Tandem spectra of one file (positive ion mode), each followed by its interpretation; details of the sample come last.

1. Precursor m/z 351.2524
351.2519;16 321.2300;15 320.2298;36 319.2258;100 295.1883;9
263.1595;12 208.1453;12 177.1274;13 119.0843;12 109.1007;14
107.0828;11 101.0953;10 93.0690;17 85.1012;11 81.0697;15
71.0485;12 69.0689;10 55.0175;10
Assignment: Precursor loses CH4O to 319.2258. Fragments: 319.2258 C20H31O3+, 93.0690 C7H9+. Tentative composition C21H35O4+. RT 244 s.
Candidates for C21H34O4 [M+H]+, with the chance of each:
  COC1CCC2(C)C(CCC3C4CCC(OC(C)=O)C4(C)CCC32)O1 0.20
  COC1(OC)CCC2(C)C(CCC3C2CCC2(C)C(=O)CCC32O)C1 0.12
  not listed 0.68

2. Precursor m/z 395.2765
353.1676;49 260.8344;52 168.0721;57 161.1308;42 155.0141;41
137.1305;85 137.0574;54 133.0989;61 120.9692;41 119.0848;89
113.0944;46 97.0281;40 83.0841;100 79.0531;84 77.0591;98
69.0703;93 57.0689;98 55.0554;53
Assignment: Low-mass fragments fit 119.0848 C9H11+, 79.0531 C6H7+, 77.0591 C3H9O2+, 69.0703 C5H9+, 57.0689 C4H9+. No confident formula. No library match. RT 245 s.

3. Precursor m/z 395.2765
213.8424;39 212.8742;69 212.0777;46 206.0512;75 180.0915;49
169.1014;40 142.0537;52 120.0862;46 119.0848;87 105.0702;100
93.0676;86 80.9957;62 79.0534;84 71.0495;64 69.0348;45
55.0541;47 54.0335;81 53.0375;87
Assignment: Low-mass fragments fit 119.0848 C9H11+, 105.0702 C8H9+, 79.0534 C6H7+, 54.0335 C3H4N+, 53.0375 C4H5+. No confident formula. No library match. RT 246 s.

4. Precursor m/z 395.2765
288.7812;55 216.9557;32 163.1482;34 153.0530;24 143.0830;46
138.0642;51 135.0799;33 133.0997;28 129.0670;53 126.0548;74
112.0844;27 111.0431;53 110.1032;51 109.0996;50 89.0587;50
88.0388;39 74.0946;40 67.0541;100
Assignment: Low-mass fragments fit 163.1482 C12H19+, 126.0548 C6H8NO2+, 89.0587 C4H9O2+, 88.0388 C3H6NO2+, 67.0541 C5H7+. No confident formula. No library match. RT 246 s.

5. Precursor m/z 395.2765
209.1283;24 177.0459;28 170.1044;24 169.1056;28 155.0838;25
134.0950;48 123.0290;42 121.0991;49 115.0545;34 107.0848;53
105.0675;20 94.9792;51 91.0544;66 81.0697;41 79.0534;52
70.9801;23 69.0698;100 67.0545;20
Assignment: Low-mass fragments fit 134.0950 C9H12N+, 107.0848 C8H11+, 91.0544 C7H7+, 79.0534 C6H7+, 69.0698 C5H9+. No confident formula. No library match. RT 246 s.

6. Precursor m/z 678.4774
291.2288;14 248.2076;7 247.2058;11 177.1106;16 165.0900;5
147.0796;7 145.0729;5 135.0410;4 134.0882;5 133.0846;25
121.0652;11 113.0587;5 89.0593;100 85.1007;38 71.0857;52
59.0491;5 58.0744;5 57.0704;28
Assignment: Peaks explained: 89.0593 C4H9O2+, 85.1007 C6H13+, 71.0857 C5H11+. Tentatively CC(C)CCCCCCc1ccc(OCCOCCOCCOCCOCCOCCOCCOCCOCCOCCO)cc1 or a related isomer (C35H64O11, [M+NH4]+). Class: Phenol ethers. RT 247 s.
Candidates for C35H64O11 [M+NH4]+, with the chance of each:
  CCCCCCCCCc1ccc(OCCOCCOCCOCCOCCOCCOCCOCCOCCOCCO)cc1 0.29
  CCCCCCC(C)(C)c1ccc(OCCOCCOCCOCCOCCOCCOCCOCCOCCOCCO)cc1 0.14
  CC(C)C(C)CC(C)(C)c1ccc(OCCOCCOCCOCCOCCOCCOCCOCCOCCOCCO)cc1 0.06
  CC(C)CCCCCCc1ccc(OCCOCCOCCOCCOCCOCCOCCOCCOCCOCCO)cc1 0.03
  not listed 0.48

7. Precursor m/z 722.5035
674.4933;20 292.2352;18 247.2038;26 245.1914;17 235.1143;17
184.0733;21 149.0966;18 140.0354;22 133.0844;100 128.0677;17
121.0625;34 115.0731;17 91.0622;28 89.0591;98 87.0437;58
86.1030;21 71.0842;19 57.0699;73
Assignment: Fragment formulas: 89.0591 C4H9O2+, 57.0699 C4H9+. C37H72NO12+; most likely C37H68O12 as [M+NH4]+. No structure assigned. RT 247 s.

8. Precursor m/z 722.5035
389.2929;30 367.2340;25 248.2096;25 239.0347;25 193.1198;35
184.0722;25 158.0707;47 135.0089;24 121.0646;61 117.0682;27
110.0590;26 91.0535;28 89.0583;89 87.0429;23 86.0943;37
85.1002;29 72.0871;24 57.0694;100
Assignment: The ion is C37H72NO12+. A better scan would help confirm this. RT 247 s.

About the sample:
Species: Tunicata
MS platform: 6545 Q-TOF LC/MS
Study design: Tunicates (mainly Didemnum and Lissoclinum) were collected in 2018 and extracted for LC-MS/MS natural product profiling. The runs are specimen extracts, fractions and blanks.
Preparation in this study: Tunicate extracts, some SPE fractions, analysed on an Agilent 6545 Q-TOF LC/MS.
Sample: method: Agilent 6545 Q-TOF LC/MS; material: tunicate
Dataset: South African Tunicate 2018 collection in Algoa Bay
